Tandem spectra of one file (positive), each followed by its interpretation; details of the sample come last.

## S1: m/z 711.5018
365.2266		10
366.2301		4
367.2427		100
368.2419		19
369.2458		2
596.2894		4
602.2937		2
Best ion formula, uncertain: C38H72NaO10+. This ion alone may not settle the call. (p = 0.66). Retention 296 s.

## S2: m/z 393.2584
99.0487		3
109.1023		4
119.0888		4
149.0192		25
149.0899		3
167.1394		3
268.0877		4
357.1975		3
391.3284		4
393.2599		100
The ion is C21H38NaO5+. This ion alone may not settle the call. Retention 340 s.

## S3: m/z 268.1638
126.0588		16
138.0630		31
139.0724		42
140.0731		11
152.1398		13
177.0907		17 <C11H13O2+ (loss of C2H9N3O)>
180.1446		13
222.1286		17
250.1533		100 <C13H20N3O2+ (loss of H2O)>
251.1560		10
Likely formula C13H21N3O3 ([M+H]+, ion C13H22N3O3+). A better scan would help confirm this. (p = 0.72). Retention 196 s.

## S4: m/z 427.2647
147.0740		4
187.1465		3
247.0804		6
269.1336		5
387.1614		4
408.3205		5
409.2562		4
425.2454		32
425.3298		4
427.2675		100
Precursor loses H2O to 409.2562. Retention 269 s.

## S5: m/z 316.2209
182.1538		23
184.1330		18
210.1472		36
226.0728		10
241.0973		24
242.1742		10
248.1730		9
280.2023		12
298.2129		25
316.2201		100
Precursor loses 2 H2O to 280.2023. Retention 201 s.

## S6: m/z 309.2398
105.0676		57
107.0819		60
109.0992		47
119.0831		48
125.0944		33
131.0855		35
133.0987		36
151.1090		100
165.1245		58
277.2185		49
Best ion formula, uncertain: C22H30N+. The selected precursor is its M+1 isotope peak. Retention 302 s.

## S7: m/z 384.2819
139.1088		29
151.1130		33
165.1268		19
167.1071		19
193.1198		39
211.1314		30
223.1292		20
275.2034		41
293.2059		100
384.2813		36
Fragments with one fitting formula: 151.1130 C10H15O+. Retention 245 s.

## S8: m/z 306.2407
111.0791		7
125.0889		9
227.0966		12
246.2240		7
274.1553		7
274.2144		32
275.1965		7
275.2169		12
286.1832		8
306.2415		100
The ion is C19H32NO2+. A better scan would help confirm this. Retention 274 s.

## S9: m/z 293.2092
95.0472		26
109.0634		11 <C7H9O+>
119.0828		6
131.0859		6 <C10H11+>
135.1133		7
151.1100		100 <C10H15O+>
152.1184		11
163.1121		15 <C11H15O+>
177.1272		15 <C12H17O+>
275.1985		9 <C18H27O2+ (loss of H2O)>
Best ion formula, uncertain: C18H29O3+. (p = 0.62). Retention 347 s.
Structure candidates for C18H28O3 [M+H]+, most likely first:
12,13(S)-EOTrE, CCC=CCC1OC1=CC=CCCCCCCCC(=O)O: 0.05
none of these: 0.95

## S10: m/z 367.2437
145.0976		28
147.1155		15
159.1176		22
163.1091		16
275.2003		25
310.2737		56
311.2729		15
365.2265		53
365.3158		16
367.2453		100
No annotation. Retention 327 s.

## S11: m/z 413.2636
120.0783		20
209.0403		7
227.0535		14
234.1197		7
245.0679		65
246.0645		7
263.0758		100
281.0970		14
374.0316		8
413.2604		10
The ion is C24H38NaO4+. This ion alone may not settle the call. Much of the strong signal is not assigned to this ion. Retention 206 s.

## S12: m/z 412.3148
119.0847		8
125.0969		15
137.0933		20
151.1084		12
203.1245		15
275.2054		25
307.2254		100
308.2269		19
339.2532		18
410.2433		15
Tentative formulas, best first: C22H42N3O4+, score 0.16. Retention 301 s.

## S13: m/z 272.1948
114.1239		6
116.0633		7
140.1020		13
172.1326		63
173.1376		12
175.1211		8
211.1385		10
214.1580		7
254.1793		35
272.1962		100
No annotation. Retention 196 s.

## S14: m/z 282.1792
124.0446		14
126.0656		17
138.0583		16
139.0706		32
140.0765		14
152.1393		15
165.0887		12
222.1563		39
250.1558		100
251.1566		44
The ion is C14H24N3O3+. A better scan would help confirm this. Much of the strong signal is not assigned to this ion. Retention 227 s.

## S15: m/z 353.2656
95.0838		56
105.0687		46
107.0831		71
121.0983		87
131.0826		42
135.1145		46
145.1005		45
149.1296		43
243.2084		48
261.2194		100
The ion is C21H37O4+. A better scan would help confirm this. Much of the strong signal is not assigned to this ion. Retention 343 s.

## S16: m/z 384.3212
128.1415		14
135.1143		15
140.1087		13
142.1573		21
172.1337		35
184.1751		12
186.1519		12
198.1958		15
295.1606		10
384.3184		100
Fragments with one fitting formula: 142.1573 C9H20N+. Retention 315 s.

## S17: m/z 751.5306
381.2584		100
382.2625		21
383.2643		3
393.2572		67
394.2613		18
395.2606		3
Tentative formulas, best first: C43H75O10+, score 0.18. Retention 342 s.

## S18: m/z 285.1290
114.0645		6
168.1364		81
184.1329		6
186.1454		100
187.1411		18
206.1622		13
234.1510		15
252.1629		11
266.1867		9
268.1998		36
Best ion formula, uncertain: C12H22NaO6+. This ion alone may not settle the call. Retention 202 s.

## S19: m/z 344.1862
97.0091		19 <C5H5S+>
111.0263		41 <C6H7S+>
140.1385		11
177.1615		10
194.1868		20
205.1553		10
209.1358		100 <C13H21S+>
210.1324		10 <C12H20NS+>
240.1947		49 <C14H26NO2+>
344.1818		31
Best ion formula, uncertain: C17H30NO4S+. A better scan would help confirm this. (p = 0.85). Retention 287 s.

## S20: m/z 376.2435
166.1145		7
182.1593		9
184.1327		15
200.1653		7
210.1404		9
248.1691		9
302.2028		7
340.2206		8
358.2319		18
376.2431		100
Precursor loses H2O to 358.2319, 2 H2O to 340.2206. Retention 173 s.

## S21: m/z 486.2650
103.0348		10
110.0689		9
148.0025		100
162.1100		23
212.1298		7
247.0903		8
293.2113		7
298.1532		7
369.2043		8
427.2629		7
No confident match or formula. Retention 270 s.

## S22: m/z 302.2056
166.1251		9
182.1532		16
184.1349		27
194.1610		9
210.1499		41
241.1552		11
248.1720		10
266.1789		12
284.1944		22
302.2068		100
Best ion formula, uncertain: C14H28N3O4+. A better scan would help confirm this. Retention 170 s.

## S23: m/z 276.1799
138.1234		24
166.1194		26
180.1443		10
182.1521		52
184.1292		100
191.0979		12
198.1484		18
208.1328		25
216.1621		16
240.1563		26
Unknown. Retention 184 s.

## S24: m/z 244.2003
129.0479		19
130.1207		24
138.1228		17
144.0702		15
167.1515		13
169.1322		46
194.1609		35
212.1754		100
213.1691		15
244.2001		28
Precursor loses CH4O to 212.1754. Retention 201 s.

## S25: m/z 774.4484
337.2507		17 <C24H33O+>
462.2650		100
463.2694		31
464.2654		10 <C25H38NO7+>
480.2755		44
481.2794		14
482.2780		5
498.2870		28
499.2922		9
516.2980		11
Best ion formula, uncertain: C42H64NO12+. This ion alone may not settle the call. (p = 0.57). Retention 255 s.

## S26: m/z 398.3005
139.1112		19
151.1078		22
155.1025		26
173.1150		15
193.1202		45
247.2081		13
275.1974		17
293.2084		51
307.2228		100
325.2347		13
Tentative formulas, best first: C21H40N3O4+, score 0.19. Retention 272 s.

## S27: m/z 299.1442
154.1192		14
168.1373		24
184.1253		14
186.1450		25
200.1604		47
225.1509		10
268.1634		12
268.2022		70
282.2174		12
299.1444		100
Best ion formula, uncertain: C13H24NaO6+. This ion alone may not settle the call. Retention 236 s.

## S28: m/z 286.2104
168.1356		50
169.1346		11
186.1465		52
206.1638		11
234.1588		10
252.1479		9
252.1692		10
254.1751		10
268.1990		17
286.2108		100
Precursor loses H2O to 268.1990. Retention 204 s.

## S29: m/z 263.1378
109.0230		21
112.0387		20 <C5H6NO2+>
140.0711		20 <C7H10NO2+>
155.0440		71 <C6H7N2O3+>
164.0690		35 <C9H10NO2+ (loss of C5H9NO)>
178.0834		67
183.0747		100 <C8H11N2O3+ (loss of C6H8)>
193.0592		40 <C9H9N2O3+ (loss of C5H10)>
207.0722		20
221.0914		33 <C11H13N2O3+ (loss of C3H6)>
Best ion formula, uncertain: C14H19N2O3+. This ion alone may not settle the call. (p = 0.56). Retention 285 s.

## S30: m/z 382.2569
153.0368		2
179.1269		3 <C8H19O4+>
262.2139		7
290.2103		67 <C18H28NO2+ (loss of C3H8O3)>
291.2109		15
292.2198		2
308.2216		14 <C18H30NO3+ (loss of C3H6O2)>
309.2171		3
364.2529		2
382.2565		100 <precursor>
Best ion formula, uncertain: C21H36NO5+. (p = 0.67). Retention 230 s.
Structure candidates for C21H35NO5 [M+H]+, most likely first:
2,3-dihydroxypropyl 4-(11-hydroxyundecylamino)benzoate, O=C(OCC(O)CO)c1ccc(NCCCCCCCCCCCO)cc1: 0.15
none of these: 0.85

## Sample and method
Source given for the study: animalia
Acquired on: maXis
Preparation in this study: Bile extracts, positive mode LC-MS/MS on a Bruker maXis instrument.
Method: positive mode LC-MS/MS, maXis
Material: bile
Dataset: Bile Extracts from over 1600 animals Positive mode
Tags: Bile Acids, Animals, Bile Salts
